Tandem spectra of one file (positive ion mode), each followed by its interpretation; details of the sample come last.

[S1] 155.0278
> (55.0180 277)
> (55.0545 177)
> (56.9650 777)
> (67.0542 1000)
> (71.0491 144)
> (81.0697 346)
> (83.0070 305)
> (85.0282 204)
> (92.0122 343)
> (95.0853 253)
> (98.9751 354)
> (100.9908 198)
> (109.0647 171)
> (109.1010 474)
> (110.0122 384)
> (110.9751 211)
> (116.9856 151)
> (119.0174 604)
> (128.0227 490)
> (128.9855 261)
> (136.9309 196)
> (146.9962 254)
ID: Low-mass fragments fit 67.0542 C5H7+, 55.0545 C4H7+, 55.0180 C3H3O+. Elutes at 0.4 min.

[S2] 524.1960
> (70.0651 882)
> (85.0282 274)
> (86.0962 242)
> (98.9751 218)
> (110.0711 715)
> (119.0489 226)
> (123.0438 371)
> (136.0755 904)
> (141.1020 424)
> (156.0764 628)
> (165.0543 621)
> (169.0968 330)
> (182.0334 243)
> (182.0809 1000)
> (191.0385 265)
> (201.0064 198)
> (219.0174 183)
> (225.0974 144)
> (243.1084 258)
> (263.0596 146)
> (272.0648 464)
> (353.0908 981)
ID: Low-mass fragments fit 156.0764 C6H10N3O2+, 141.1020 C7H13N2O+, 136.0755 C8H10NO+, 110.0711 C5H8N3+, 70.0651 C4H8N+. Possible markers: 136.0755 (tyrosine immonium), 110.0711 (histidine immonium), 70.0651 (proline immonium). Elutes at 0.4 min.

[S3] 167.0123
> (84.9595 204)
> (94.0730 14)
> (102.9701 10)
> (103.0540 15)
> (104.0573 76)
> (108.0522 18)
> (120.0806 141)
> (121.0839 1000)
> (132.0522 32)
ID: Reads as inorganic or metal-containing ion. This scan alone may not settle the call. Elutes at 0.5 min.

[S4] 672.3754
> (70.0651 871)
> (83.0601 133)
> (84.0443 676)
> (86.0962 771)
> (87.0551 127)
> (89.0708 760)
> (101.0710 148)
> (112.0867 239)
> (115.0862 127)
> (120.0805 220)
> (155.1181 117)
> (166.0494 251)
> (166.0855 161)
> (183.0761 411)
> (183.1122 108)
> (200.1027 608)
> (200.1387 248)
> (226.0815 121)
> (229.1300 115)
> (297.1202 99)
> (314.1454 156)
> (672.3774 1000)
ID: Low-mass fragments fit 112.0867 C5H10N3+, 89.0708 C3H9N2O+, 86.0962 C5H12N+, 84.0443 C4H6NO+, 70.0651 C4H8N+. Possible markers: 86.0962 (leucine or isoleucine immonium), 84.0443 (glutamate or glutamine fragment), 70.0651 (proline immonium). Elutes at 0.6 min.

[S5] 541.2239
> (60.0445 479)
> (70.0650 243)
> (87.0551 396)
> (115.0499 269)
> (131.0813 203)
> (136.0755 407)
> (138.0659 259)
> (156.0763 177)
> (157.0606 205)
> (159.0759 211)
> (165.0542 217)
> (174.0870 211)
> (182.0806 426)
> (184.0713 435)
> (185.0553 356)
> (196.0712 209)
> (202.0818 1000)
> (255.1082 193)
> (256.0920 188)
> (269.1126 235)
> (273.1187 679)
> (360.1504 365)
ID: Low-mass fragments fit 138.0659 C6H8N3O+, 136.0755 C8H10NO+, 115.0499 C4H7N2O2+, 87.0551 C3H7N2O+, 60.0445 C2H6NO+. Possible markers: 136.0755 (tyrosine immonium). Candidate ion formulas, none certain: C22H33N6O10+ (100% of fragment height). Elutes at 0.7 min.

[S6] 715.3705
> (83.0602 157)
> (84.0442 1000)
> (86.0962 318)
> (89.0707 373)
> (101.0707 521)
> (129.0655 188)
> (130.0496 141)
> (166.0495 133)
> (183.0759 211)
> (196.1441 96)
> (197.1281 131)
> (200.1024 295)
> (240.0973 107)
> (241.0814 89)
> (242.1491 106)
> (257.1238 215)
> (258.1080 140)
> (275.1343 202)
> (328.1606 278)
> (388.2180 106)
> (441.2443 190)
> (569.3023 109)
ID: Low-mass fragments fit 129.0655 C5H9N2O2+, 101.0707 C4H9N2O+, 89.0707 C3H9N2O+, 86.0962 C5H12N+, 84.0442 C4H6NO+. Possible markers: 86.0962 (leucine or isoleucine immonium), 84.0442 (glutamate or glutamine fragment). Candidate ion formulas, none certain: C28H55N6O15+ (100% of fragment height). Elutes at 0.7 min.

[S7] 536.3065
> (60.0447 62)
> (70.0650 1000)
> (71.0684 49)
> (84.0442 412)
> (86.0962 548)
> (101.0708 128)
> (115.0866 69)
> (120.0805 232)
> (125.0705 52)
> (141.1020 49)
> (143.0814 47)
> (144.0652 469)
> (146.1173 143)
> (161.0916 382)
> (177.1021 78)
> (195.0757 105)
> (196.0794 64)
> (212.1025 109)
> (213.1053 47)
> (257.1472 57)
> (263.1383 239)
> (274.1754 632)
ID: Best ion formula, uncertain: C26H42N5O7+. Elutes at 1.2 min.

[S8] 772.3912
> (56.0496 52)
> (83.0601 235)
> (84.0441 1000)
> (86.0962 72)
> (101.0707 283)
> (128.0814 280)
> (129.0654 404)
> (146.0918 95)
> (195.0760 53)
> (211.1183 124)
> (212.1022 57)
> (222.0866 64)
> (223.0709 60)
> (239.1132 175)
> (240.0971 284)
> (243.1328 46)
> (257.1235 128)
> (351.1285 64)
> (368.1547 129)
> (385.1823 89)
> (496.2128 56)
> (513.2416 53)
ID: Ion C31H54N11O12+, likely [M+H]+ of C31H53N11O12; structure open. Elutes at 1.2 min.
Chance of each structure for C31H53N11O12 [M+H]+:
- CC(C)CC(NC(=O)C(CCC(N)=O)NC(=O)C(CCC(N)=O)NC(=O)C(CCC(N)=O)NC(=O)C(CCC(N)=O)NC(=O)C(N)CCC(N)=O)C(=O)O (in silico), p=0.13
- none of these, p=0.87

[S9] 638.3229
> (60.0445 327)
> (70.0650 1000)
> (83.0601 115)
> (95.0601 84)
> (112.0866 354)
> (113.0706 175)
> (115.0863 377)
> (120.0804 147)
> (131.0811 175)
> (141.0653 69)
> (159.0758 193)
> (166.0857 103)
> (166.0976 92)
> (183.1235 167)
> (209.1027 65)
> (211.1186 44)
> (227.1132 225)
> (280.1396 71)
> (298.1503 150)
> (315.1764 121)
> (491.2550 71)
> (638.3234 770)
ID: Low-mass fragments fit 159.0758 C6H11N2O3+, 115.0863 C5H11N2O+, 112.0866 C5H10N3+, 70.0650 C4H8N+, 60.0445 C2H6NO+. Possible markers: 70.0650 (proline immonium). Candidate ion formulas, none certain: C26H48N5O13+ (100% of fragment height). Elutes at 1.2 min.

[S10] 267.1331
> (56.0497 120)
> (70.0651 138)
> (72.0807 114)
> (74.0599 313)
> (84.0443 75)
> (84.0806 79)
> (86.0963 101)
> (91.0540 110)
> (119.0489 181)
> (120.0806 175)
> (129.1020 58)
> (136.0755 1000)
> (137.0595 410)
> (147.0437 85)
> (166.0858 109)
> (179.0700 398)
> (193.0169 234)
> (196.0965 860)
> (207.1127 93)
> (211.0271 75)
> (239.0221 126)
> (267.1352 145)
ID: [M+H]+ of C13H18N2O4; a weak lead is COC(=O)C(Cc1ccc(O)cc1)NC(=O)C(C)N or something close to it. Class: Carboxylic acids and derivatives. Elutes at 1.3 min.
Chance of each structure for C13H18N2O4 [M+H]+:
- COC(=O)C(Cc1ccc(O)cc1)NC(=O)C(C)N, p=0.40
- none of these, p=0.60

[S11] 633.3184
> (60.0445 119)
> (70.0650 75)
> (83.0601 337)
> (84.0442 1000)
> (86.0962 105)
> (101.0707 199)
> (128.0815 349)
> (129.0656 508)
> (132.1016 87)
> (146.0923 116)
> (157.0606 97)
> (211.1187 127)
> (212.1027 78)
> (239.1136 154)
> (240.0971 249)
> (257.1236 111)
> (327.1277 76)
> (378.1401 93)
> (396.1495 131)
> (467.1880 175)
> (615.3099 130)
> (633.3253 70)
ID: Best ion formula, uncertain: C25H45N8O11+. Elutes at 1.4 min.

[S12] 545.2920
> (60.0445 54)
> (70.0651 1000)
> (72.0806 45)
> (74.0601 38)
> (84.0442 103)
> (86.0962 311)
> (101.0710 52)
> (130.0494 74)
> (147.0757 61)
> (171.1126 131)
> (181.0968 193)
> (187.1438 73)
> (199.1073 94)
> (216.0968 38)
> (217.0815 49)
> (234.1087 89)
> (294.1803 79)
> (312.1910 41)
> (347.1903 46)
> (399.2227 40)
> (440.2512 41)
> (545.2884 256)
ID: Ion C23H41N6O9+, likely [M+H]+ of C23H40N6O9; structure open. Class: Polypeptides. Elutes at 1.5 min.

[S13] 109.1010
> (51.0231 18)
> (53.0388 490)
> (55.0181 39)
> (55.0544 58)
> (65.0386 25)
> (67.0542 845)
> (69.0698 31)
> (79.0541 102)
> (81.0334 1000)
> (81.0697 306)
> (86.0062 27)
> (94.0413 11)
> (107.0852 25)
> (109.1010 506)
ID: Neutral losses: C2H4 to 81.0697, C3H6 to 67.0542, C4H8 to 53.0388. Composition C8H13+; not identified further. Elutes at 1.5 min.

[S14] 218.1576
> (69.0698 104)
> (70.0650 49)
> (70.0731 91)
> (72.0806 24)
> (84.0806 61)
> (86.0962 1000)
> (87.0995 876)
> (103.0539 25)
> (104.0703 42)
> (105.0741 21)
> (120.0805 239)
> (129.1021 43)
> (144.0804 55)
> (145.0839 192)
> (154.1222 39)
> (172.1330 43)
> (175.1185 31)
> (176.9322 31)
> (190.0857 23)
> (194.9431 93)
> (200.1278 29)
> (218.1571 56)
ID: Ion C10H21N2O3+, likely [M+H]+ of C10H20N2O3; structure open. Class: Carboxylic acids and derivatives. The selected precursor is its M+1 isotope peak. Elutes at 1.5 min.

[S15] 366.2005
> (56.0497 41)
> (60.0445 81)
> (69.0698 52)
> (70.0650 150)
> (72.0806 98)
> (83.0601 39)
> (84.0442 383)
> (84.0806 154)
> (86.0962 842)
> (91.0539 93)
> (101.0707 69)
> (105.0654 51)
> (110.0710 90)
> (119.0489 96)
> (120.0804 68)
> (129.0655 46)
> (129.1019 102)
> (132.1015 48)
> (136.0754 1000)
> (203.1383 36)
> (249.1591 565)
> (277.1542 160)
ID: [M+H]+ of C18H27N3O5; a weak lead is Tyr-Ile-Ala, CCC(C)C(NC(=O)C(N)Cc1ccc(O)cc1)C(=O)NC(C)C(=O)O or something close to it. Elutes at 1.5 min.

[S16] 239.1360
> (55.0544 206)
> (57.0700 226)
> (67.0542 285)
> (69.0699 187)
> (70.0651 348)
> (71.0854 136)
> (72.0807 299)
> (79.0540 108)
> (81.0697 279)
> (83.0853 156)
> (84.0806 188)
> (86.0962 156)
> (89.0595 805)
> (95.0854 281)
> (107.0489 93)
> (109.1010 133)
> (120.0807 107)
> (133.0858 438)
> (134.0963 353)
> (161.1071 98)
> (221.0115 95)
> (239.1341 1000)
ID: Low-mass fragments fit 133.0858 C6H13O3+, 89.0595 C4H9O2+, 72.0807 C4H10N+, 70.0651 C4H8N+, 67.0542 C5H7+. Possible markers: 133.0858 (polyethylene glycol unit), 89.0595 (polyethylene glycol unit), 70.0651 (proline immonium). Elutes at 1.5 min.

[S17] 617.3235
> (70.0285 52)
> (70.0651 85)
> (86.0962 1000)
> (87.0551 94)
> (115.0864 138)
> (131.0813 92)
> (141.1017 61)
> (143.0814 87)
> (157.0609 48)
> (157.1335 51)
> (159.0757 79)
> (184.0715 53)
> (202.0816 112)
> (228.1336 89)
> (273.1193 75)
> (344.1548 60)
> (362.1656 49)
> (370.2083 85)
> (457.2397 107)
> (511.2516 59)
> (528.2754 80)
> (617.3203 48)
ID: Low-mass fragments fit 143.0814 C6H11N2O2+, 131.0813 C5H11N2O2+, 115.0864 C5H11N2O+, 87.0551 C3H7N2O+, 86.0962 C5H12N+. Candidate ion formulas, none certain: C25H45N8O10+ (100% of fragment height). Elutes at 1.6 min.

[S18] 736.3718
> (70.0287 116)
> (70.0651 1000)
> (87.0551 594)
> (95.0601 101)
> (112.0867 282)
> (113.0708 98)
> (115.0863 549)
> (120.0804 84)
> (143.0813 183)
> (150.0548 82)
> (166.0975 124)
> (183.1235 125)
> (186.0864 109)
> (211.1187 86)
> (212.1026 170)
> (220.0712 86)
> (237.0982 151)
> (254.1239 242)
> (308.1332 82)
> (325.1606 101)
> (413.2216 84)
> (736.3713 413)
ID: Low-mass fragments fit 143.0813 C6H11N2O2+, 115.0863 C5H11N2O+, 112.0867 C5H10N3+, 87.0551 C3H7N2O+, 70.0651 C4H8N+. Possible markers: 70.0651 (proline immonium). Elutes at 1.6 min.

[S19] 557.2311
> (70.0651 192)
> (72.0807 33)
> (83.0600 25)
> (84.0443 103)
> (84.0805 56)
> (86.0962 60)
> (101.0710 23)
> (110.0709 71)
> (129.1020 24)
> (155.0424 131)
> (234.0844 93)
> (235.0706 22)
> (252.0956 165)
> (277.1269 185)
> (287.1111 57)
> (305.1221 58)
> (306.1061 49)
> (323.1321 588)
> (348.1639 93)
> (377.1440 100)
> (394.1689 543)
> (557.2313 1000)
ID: Ion C24H34N6NaO8+, likely [M+Na]+ of C24H34N6O8; structure open. Class: Polypeptides. This ion alone may not settle the call. Elutes at 1.6 min.

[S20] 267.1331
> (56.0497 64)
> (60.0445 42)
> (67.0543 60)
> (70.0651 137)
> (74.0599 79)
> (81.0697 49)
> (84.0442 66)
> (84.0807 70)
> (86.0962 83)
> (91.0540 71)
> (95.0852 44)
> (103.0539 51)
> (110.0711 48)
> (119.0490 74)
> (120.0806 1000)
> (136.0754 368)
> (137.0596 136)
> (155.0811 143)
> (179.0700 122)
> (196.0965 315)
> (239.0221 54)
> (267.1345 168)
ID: [M+H]+ of C13H18N2O4; a weak lead is H-Thr-Phe-OH, CC(O)C(N)C(=O)NC(Cc1ccccc1)C(=O)O or something close to it. Class: Carboxylic acids and derivatives. Elutes at 1.7 min.
Chance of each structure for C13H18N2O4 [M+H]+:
- H-Thr-Phe-OH, CC(O)C(N)C(=O)NC(Cc1ccccc1)C(=O)O, p=0.21
- none of these, p=0.79

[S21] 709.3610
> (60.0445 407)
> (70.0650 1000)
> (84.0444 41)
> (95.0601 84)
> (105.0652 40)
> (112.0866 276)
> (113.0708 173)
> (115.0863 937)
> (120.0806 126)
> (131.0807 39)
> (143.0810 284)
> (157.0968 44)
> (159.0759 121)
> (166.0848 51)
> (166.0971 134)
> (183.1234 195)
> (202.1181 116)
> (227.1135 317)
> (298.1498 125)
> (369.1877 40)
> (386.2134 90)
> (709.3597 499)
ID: Low-mass fragments fit 143.0810 C6H11N2O2+, 115.0863 C5H11N2O+, 112.0866 C5H10N3+, 70.0650 C4H8N+, 60.0445 C2H6NO+. Possible markers: 70.0650 (proline immonium). Elutes at 1.7 min.

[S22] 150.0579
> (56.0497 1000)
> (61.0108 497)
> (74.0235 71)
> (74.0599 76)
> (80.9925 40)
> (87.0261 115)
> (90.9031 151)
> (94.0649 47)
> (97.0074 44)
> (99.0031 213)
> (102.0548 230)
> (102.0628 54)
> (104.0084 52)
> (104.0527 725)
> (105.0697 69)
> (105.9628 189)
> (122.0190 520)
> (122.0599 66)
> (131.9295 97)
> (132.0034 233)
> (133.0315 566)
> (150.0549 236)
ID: Neutral losses: NH3 to 133.0315, CH2O2 to 104.0527, CH4S to 102.0548. [M+H]+ of C5H11NO2S; a weak lead is Methionine, CSCCC(N)C(=O)O or something close to it. Class: Carboxylic acids and derivatives. Elutes at 1.8 min.
Chance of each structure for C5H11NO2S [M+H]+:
- Methionine, CSCCC(N)C(=O)O, p=0.44
- none of these, p=0.56

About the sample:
Sample origin: Mus musculus
Instrument: Q Exactive
Method: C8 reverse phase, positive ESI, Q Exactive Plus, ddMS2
Material: stomach tissue
Title: Mice GIMap Stomach Positive
Accession: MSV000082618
